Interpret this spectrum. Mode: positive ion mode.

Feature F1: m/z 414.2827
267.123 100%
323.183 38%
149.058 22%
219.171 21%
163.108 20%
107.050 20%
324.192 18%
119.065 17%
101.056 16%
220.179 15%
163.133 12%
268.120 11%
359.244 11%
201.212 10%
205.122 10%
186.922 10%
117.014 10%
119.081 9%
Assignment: By mass alone: 163.133 C8H19O3+, 107.050 C7H7O+. tR 350 s.

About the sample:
Species named by the depositors: Homo sapiens
MS platform: maXis
Preparation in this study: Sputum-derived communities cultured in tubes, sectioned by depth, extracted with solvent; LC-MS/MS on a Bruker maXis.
Run details: material: sputum culture section
Dataset: 3D WinCF Tubes
MassIVE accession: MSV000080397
